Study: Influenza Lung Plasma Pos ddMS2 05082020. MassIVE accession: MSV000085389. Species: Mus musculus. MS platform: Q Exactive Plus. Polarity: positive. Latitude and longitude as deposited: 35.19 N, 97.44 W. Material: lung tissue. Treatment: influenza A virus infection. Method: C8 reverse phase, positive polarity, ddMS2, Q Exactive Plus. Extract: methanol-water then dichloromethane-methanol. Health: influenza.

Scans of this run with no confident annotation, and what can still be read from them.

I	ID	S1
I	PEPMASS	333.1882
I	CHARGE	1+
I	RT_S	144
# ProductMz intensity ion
69.899 7
81.071 5 C6H9+
86.097 4 C5H12N+
91.055 5 C7H7+
109.102 4 C8H13+
163.073 58
165.089 100
177.089 6 C7H9N6+
195.100 68 C6H15N2O5+
225.110 24
241.141 5
271.151 9
273.104 5
//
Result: Ion C12H25N6O5+, likely [M+H]+ of C12H24N6O5; structure open.
Possible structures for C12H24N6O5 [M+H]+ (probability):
  COCN(COC)c1nc(NCO)nc(N(COC)COC)n1 18%
  COCNc1nc(N(CO)COC)nc(N(COC)COC)n1 16%
  COCN(C)c1nc(N(CO)COC)nc(N(CO)COC)n1 6%
  other 60%

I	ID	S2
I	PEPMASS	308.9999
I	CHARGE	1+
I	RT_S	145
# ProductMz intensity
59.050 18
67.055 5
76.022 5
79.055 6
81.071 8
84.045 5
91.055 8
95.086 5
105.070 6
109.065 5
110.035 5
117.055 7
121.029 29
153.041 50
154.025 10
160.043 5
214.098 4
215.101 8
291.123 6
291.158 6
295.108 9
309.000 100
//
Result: Fragments with one fitting formula: 117.055 C5H9O3+, 105.070 C8H9+, 95.086 C7H11+, 91.055 C7H7+, 84.045 C4H6NO+, 81.071 C6H9+, 79.055 C6H7+, 67.055 C5H7+, 59.050 C3H7O+. Possible markers: 91.055 (benzyl or tropylium). No formula scored well. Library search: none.

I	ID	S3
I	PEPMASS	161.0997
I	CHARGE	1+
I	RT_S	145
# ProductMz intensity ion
55.019 7 C3H3O+
55.055 4 C4H7+
57.071 24 C4H9+
62.991 35 CH3OS+ (C7H14 lost)
67.055 2 C5H7+ (C3H10OS lost)
69.071 34 C5H9+ (C3H8OS lost)
72.045 5
73.012 2 C3H5S+ (C5H12O lost)
77.006 7 C2H5OS+ (C6H12 lost)
91.022 2 C3H7OS+ (C5H10 lost)
91.055 2
101.060 4
105.070 3
111.117 5 C8H15+ (H2OS lost)
119.086 2
119.958 2
129.055 2
133.065 2
133.101 2
137.987 3
138.035 2
161.100 100 C8H17OS+ (precursor)
//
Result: [M+H]+ of C8H16OS; best candidate, uncertain: 1-sulfinyloctane, CCCCCCCC=S=O.
Possible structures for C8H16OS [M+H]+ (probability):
  1-sulfinyloctane, CCCCCCCC=S=O 54%
  other 46%
